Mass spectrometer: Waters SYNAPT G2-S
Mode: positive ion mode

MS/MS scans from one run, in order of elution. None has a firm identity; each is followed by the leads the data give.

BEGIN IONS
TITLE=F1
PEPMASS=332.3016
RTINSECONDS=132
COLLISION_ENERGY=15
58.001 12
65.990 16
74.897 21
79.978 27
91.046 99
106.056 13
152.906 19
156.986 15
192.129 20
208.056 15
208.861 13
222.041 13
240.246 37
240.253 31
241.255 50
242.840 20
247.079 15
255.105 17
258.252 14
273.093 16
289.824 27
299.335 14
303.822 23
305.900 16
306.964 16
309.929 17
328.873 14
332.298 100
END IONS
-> Unassigned.

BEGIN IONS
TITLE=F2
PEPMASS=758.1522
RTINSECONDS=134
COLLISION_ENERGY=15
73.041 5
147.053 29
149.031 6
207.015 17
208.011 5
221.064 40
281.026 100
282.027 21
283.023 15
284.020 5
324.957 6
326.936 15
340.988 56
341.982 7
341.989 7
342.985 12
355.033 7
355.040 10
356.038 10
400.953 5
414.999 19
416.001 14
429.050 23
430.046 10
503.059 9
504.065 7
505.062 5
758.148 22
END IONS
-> Formula candidates: C34H32NO19+ (100% of fragment height).

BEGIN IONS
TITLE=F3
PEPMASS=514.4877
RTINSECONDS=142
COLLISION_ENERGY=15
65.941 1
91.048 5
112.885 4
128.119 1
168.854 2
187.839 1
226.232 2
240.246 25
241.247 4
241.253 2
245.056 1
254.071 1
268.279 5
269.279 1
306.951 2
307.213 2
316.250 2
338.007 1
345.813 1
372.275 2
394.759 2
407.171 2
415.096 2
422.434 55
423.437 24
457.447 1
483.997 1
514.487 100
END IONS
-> Formula candidates: C31H64NO4+ (52% of fragment height).

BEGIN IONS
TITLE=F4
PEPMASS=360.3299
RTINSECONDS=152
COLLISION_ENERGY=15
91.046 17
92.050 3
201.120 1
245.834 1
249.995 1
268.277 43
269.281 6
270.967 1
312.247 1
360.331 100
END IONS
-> Formula candidates: C21H46NOS+ (79% of fragment height).

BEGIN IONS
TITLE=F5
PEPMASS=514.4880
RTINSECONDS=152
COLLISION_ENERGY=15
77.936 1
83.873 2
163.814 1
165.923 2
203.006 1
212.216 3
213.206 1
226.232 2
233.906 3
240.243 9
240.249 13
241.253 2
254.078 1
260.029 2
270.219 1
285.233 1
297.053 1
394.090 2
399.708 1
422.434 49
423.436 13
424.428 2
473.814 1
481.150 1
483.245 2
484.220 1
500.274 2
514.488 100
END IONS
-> Formula candidates: C31H64NO4+ (39% of fragment height).

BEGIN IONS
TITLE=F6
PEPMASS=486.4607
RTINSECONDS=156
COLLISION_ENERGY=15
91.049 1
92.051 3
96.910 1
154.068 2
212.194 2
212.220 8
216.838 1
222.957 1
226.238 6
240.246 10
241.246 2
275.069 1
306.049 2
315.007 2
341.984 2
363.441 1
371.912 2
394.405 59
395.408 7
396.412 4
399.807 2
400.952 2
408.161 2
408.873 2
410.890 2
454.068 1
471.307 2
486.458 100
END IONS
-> Formula candidates: C33H60NO+ (38% of fragment height).

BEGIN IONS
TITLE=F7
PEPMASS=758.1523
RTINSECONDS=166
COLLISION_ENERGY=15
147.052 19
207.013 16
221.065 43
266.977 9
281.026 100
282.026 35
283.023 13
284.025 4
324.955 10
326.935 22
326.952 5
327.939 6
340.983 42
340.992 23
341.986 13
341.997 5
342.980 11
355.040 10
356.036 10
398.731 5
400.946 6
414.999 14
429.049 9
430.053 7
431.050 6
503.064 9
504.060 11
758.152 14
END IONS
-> Formula candidates: C34H32NO19+ (100% of fragment height).

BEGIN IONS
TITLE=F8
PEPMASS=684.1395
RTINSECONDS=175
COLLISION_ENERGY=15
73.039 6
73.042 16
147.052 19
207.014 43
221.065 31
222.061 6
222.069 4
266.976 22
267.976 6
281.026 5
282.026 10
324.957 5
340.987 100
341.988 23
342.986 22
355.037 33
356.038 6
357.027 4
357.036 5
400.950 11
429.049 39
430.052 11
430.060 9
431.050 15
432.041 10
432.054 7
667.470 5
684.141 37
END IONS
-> Formula candidates: C28H30NO19+ (95% of fragment height).

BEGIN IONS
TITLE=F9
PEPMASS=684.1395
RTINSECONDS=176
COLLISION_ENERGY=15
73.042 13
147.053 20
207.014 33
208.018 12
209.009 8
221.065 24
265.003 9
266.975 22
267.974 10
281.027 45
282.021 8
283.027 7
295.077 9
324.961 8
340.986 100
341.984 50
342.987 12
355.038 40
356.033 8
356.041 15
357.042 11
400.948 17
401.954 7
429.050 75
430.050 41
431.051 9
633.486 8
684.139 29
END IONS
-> Formula candidates: C28H30NO19+ (96% of fragment height).

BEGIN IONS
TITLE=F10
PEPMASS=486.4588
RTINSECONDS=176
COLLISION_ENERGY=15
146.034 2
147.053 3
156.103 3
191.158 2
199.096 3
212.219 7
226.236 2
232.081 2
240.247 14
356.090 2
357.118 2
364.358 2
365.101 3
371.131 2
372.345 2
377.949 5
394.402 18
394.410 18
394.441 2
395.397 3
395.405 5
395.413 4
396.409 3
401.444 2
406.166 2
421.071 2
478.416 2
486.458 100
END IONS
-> Neutral losses: C3H9NO2 to 395.397.

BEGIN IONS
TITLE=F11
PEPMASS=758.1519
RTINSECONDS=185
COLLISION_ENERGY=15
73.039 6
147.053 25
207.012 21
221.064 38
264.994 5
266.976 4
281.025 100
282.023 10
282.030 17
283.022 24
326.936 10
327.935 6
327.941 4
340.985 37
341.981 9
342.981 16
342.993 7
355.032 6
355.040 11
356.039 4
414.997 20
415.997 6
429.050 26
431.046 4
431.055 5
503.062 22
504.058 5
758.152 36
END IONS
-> Formula candidates: C34H32NO19+ (97% of fragment height).

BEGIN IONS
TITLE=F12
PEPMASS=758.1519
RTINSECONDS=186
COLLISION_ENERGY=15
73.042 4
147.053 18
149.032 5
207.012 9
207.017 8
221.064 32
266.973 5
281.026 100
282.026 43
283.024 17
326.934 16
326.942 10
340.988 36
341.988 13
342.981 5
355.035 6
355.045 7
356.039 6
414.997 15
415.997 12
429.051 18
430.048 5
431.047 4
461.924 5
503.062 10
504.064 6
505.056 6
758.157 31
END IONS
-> Formula candidates: C27H37NO22P+ (100% of fragment height); C34H32NO19+ (100% of fragment height); C27H36NO24+ (100% of fragment height).

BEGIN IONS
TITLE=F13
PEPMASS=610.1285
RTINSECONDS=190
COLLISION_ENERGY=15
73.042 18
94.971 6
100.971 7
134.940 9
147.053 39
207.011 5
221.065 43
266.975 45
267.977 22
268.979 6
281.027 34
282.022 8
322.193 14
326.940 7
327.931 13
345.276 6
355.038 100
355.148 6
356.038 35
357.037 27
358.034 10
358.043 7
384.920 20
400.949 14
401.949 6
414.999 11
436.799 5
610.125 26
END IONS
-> Formula candidates: C20H34ClNO16P+ (92% of fragment height).

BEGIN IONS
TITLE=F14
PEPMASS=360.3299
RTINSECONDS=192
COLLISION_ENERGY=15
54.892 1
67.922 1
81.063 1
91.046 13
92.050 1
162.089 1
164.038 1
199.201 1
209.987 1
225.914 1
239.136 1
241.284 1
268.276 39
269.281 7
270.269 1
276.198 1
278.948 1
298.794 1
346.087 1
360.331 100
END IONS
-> Formula candidates: C21H46NOS+ (56% of fragment height).

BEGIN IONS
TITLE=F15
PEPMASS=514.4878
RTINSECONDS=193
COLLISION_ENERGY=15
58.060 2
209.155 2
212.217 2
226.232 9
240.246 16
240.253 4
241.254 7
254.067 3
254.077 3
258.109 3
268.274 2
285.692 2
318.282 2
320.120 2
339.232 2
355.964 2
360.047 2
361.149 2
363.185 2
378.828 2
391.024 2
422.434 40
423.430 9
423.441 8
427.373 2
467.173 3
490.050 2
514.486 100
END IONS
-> Formula candidates: C31H64NO4+ (48% of fragment height).
